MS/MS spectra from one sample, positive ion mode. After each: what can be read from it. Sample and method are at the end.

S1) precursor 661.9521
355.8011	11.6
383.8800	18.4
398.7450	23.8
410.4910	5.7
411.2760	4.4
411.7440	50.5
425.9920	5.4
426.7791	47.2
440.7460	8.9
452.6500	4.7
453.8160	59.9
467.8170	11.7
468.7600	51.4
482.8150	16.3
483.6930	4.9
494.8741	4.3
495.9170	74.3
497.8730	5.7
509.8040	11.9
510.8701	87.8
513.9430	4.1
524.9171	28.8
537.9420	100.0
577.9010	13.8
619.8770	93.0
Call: Likely inorganic or metal-containing ion. (p = 0.65). Eluted at 2351 s.

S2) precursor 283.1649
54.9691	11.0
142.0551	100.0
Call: Ion formula probably C14H23N2O4+. A better scan would help confirm this. Much of the strong signal is not assigned to this ion. Eluted at 2351 s.

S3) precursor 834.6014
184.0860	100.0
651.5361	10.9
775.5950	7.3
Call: Ion formula probably C48H85NO8P+. (p = 0.55). Eluted at 2351 s.
Assigned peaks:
775.5950 C47H84O6P+ (loss of CHNO2)
651.5361 C46H69NO+•

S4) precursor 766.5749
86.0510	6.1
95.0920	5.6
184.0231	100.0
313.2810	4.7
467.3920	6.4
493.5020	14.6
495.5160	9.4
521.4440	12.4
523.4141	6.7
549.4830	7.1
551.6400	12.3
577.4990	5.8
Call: Ion formula probably C44H81NO7P+. A better scan would help confirm this. Eluted at 2351 s.

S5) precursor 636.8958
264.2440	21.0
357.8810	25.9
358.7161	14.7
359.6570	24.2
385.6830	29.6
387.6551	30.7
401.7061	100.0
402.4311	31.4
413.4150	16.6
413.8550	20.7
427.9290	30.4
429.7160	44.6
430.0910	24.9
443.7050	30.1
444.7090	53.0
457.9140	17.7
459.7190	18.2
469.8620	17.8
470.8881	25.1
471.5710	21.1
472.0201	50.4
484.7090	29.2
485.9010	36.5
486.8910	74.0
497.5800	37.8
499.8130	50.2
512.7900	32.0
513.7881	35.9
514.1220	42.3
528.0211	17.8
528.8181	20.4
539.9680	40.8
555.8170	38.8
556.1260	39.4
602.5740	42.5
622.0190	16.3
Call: Likely inorganic or metal-containing ion. (p = 0.65). Eluted at 2351 s.

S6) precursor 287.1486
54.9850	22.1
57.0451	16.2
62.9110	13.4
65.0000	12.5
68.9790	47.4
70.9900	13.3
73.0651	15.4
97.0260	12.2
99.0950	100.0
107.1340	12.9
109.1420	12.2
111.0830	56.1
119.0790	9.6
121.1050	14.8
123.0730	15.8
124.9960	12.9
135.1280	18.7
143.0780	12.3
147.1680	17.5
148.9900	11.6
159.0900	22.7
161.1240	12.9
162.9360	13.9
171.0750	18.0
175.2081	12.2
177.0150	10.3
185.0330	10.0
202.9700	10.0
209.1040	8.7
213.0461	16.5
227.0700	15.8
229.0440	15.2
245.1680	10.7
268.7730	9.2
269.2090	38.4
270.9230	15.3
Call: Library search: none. No formula scored well. Eluted at 2351 s.

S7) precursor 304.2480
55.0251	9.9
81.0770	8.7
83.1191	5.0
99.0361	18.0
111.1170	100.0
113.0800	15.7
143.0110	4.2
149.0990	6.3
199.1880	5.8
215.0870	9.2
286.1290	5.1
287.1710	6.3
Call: Ion formula probably C16H34NO4+. (p = 0.85). Eluted at 2352 s.
Assigned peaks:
111.1170 C8H15+ (loss of C8H19NO4)

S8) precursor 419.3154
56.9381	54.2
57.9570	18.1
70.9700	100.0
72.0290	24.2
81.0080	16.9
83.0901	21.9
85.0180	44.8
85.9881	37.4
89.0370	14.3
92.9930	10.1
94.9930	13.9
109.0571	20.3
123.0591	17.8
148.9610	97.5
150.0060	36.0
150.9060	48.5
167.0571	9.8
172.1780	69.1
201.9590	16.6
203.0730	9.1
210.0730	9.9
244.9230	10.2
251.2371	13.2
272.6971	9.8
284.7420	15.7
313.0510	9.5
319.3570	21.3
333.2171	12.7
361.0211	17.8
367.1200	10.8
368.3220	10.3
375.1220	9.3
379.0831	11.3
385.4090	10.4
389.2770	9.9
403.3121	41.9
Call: Ion formula probably C26H43O4+. Much of the strong signal is not assigned to this ion. Eluted at 2352 s.

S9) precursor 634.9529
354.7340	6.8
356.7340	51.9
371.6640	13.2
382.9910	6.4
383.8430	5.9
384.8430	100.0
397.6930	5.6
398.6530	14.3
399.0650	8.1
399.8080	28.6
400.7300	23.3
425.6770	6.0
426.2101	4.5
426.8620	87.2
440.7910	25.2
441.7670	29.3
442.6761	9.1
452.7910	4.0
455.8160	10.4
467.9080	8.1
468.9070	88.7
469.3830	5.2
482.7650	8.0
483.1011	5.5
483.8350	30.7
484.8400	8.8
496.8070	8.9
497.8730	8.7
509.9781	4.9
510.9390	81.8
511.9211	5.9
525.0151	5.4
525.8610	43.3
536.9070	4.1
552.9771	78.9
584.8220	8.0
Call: Likely inorganic or metal-containing ion. (p = 0.65). Eluted at 2352 s.

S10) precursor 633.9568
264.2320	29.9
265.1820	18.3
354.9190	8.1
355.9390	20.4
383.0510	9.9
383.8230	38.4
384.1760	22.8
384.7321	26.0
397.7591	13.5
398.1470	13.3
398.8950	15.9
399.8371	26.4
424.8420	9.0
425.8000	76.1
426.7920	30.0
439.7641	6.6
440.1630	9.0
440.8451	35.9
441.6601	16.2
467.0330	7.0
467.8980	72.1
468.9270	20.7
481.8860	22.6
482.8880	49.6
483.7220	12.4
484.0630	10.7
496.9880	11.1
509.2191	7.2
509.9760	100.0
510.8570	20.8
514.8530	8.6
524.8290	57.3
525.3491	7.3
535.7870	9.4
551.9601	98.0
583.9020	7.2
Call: Likely inorganic or metal-containing ion. (p = 0.65). Eluted at 2352 s.

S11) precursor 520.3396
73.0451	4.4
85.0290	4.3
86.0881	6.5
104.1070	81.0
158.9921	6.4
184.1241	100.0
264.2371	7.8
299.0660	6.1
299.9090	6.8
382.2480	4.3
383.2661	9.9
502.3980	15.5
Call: Tentatively the lipid LPC 18:2 (C26H50NO7P, [M+H]+). (p = 0.64). Eluted at 2352 s.
Assigned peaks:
104.1070 C5H14NO+
85.0290 C4H5O2+

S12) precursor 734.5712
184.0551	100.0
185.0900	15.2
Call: Ion formula probably C40H81NO8P+. A better scan would help confirm this. Much of the strong signal is not assigned to this ion. Eluted at 2352 s.

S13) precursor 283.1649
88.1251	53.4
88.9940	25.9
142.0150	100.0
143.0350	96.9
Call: Ion formula probably C14H23N2O4+. A better scan would help confirm this. Eluted at 2352 s.

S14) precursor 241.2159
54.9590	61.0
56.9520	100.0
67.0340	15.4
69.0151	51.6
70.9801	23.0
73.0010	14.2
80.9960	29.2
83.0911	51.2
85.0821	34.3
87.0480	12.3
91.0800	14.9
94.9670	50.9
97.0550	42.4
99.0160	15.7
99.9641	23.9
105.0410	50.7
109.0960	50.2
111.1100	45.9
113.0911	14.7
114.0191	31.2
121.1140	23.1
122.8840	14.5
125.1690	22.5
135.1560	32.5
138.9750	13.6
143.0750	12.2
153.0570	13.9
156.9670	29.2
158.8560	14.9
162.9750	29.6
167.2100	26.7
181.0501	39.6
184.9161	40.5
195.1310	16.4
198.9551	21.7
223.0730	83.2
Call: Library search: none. No formula scored well. Eluted at 2352 s.

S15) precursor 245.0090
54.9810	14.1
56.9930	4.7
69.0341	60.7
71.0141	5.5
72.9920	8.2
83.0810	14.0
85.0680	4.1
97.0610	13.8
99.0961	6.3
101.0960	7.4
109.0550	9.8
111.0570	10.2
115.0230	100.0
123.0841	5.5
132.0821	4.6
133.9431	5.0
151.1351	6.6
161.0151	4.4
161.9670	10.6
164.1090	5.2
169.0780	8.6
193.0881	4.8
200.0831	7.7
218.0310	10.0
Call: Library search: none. No formula scored well. Eluted at 2353 s.

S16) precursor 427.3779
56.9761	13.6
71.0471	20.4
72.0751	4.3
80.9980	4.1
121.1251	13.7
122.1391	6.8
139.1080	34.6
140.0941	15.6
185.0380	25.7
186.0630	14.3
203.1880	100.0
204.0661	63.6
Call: Ion formula C26H51O4+; adduct and structure open. A better scan would help confirm this. Much of the strong signal is not assigned to this ion. Eluted at 2353 s.

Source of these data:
Sample origin: Homo sapiens
Acquired on: Orbitrap Eclipse
Study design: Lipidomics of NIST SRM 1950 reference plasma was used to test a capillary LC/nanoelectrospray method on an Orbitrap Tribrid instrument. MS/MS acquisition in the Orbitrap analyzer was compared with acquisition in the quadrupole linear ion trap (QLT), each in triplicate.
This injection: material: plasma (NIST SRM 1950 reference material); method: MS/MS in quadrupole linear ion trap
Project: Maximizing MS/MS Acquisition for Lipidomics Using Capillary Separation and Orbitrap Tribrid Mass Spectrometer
